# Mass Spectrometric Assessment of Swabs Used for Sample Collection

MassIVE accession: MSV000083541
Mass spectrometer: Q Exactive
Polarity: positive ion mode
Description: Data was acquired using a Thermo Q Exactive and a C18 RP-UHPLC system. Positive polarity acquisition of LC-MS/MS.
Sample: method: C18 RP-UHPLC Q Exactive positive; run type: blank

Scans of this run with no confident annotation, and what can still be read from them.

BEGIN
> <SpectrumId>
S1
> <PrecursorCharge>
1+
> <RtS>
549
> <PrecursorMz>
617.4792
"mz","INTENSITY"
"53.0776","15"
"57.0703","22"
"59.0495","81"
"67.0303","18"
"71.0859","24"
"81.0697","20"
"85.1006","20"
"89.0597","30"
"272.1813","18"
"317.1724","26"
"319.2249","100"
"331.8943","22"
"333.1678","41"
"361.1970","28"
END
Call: Low-mass fragments fit 89.0597 C4H9O2+, 85.1006 C6H13+, 81.0697 C6H9+, 71.0859 C5H11+, 59.0495 C3H7O+, 57.0703 C4H9+.

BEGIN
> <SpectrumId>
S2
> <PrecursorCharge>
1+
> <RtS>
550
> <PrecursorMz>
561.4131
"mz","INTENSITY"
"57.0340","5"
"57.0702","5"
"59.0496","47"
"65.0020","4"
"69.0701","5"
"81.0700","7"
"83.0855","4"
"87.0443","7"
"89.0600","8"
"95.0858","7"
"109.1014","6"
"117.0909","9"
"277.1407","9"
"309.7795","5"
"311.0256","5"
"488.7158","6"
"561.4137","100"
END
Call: Ranked ion formulas (unconfirmed): C34H57O6+ (score 0.62, explains 78%). Assuming C34H57O6+: fragments: 117.0909 C6H13O2+, 109.1014 C8H13+, 95.0858 C7H11+, 87.0443 C4H7O2+, 83.0855 C6H11+, 81.0700 C6H9+, 69.0701 C5H9+, 65.0020 C4HO+, 59.0496 C3H7O+, 57.0702 C4H9+, 57.0340 C3H5O+.

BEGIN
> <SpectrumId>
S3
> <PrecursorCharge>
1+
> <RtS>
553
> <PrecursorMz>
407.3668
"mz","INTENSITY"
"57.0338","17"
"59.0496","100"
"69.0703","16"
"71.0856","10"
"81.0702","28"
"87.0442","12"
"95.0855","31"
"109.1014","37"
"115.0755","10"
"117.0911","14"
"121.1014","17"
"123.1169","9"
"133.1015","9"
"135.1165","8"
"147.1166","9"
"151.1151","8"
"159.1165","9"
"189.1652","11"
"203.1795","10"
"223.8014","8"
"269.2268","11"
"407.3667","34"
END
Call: Ion formula probably C30H47+. This spectrum alone may not be enough to confirm it.

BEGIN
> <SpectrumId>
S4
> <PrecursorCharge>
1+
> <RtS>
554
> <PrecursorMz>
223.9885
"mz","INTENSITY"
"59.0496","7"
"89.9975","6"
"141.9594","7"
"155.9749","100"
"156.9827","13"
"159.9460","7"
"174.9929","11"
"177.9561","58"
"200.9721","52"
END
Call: Likely inorganic or metal-containing ion. Estimated probability 0.80.

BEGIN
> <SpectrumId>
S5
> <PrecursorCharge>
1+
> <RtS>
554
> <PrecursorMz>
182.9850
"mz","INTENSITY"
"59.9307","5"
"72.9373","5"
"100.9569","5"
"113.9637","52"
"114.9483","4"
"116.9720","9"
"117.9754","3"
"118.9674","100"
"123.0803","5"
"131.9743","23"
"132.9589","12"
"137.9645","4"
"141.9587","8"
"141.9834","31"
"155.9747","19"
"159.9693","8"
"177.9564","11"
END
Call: Likely inorganic or metal-containing ion. Estimated probability 0.80.

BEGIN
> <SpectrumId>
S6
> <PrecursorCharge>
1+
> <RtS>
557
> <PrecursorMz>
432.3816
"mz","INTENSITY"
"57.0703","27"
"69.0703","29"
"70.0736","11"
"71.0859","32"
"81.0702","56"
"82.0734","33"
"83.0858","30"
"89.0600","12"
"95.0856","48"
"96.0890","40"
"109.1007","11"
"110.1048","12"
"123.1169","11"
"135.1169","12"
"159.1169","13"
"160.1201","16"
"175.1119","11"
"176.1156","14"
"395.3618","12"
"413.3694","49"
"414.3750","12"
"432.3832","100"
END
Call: Low-mass fragments fit 159.1169 C12H15+, 135.1169 C10H15+, 123.1169 C9H15+, 109.1007 C8H13+, 95.0856 C7H11+, 89.0600 C4H9O2+, 83.0858 C6H11+, 81.0702 C6H9+, 71.0859 C5H11+, 69.0703 C5H9+, 57.0703 C4H9+.

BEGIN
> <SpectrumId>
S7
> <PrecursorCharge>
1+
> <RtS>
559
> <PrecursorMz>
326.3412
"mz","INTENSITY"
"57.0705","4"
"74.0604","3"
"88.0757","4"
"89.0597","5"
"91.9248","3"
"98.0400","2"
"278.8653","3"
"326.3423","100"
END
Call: Ion formula C21H44NO+; adduct and structure open. This scan alone may not settle the call.

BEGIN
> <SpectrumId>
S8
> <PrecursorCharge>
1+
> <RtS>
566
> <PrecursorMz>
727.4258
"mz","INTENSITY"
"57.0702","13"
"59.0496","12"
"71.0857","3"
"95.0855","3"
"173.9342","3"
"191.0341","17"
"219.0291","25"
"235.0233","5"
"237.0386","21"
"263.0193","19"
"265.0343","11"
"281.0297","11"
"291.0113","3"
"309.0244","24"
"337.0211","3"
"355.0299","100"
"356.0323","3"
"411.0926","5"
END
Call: Ranked ion formulas (unconfirmed): C38H63O13+ (score 0.73, explains 86%). The first would be C38H62O13 as [M+H]+. Assuming C38H63O13+: main product ions: 355.0299 C14H11O11+, 309.0244 C13H9O9+, 281.0297 C12H9O8+, 265.0343 C12H9O7+, 263.0193 C12H7O7+, 237.0386 C11H9O6+, 235.0233 C11H7O6+, 219.0291 C11H7O5+, 191.0341 C10H7O4+, 59.0496 C3H7O+, 57.0702 C4H9+.

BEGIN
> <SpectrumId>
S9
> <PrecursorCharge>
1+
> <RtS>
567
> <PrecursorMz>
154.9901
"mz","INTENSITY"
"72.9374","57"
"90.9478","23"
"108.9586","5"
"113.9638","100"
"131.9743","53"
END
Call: Likely inorganic or metal-containing ion. Estimated probability 0.80.
